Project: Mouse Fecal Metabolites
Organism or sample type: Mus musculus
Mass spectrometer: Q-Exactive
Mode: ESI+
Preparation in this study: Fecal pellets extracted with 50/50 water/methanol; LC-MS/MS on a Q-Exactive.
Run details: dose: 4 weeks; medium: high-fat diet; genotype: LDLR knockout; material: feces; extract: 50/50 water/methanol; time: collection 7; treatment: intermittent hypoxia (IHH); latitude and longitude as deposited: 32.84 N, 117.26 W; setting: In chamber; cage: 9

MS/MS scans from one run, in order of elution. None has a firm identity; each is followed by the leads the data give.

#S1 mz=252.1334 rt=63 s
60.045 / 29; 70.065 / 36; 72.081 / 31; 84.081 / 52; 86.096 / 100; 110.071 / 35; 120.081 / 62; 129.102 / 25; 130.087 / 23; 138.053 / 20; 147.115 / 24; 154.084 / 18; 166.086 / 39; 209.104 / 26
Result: Fragments with one fitting formula: 120.081 C8H10N+, 86.096 C5H12N+, 84.081 C5H10N+, 72.081 C4H10N+, 70.065 C4H8N+, 60.045 C2H6NO+. Commonly read as 120.081 (phenylalanine immonium), 86.096 (leucine or isoleucine immonium), 84.081 (lysine or pipecolate immonium), though other structures fit. Candidate ion formulas, none certain: C12H18N3O3+, score 0.35. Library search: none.

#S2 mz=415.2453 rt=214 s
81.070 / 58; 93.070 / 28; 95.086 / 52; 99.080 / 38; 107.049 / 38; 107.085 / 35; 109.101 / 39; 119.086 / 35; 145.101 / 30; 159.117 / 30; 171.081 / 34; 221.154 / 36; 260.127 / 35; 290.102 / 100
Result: Fragments with one fitting formula: 159.117 C12H15+, 145.101 C11H13+, 119.086 C9H11+, 109.101 C8H13+, 107.085 C8H11+, 95.086 C7H11+, 93.070 C7H9+, 81.070 C6H9+. No confident formula. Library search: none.

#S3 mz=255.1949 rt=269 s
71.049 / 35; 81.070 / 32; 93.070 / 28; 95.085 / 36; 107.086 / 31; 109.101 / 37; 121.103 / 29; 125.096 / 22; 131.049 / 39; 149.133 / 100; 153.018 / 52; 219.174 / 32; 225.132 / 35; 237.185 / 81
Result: Tentative composition C15H27O3+.
Annotated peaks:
- 237.185: C15H25O2+ (loss of H2O)
- 219.174: C15H23O+ (loss of 2 H2O)
- 149.133: C11H17+
- 125.096: C8H13O+
- 109.101: C8H13+
- 107.086: C8H11+
- 95.085: C7H11+
- 93.070: C7H9+
- 81.070: C6H9+
- 71.049: C4H7O+

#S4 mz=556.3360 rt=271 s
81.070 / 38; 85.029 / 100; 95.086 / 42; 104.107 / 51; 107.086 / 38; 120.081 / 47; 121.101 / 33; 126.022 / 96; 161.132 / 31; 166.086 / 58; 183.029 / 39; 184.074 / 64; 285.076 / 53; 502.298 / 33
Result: Fragments with one fitting formula: 161.132 C12H17+, 121.101 C9H13+, 120.081 C8H10N+, 107.086 C8H11+, 104.107 C5H14NO+, 95.086 C7H11+, 85.029 C4H5O2+, 81.070 C6H9+. Commonly read as 120.081 (phenylalanine immonium), 104.107 (choline), though other structures fit. No confident formula. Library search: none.

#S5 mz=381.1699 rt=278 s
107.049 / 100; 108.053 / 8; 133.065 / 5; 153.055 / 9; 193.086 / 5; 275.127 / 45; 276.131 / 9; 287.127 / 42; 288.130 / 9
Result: Tentative composition C23H25O5+.
Annotated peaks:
- 287.127: C17H19O4+ (loss of C6H6O)
- 275.127: C16H19O4+
- 193.086: C11H13O3+
- 153.055: C8H9O3+
- 133.065: C9H9O+
- 107.049: C7H7O+

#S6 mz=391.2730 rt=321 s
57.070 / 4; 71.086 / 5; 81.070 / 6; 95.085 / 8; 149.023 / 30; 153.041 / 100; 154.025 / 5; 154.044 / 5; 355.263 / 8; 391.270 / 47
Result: Fragments with one fitting formula: 95.085 C7H11+, 81.070 C6H9+, 71.086 C5H11+. Candidate ion formulas, none certain: C18H39N4O3S+, score 0.08. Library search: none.
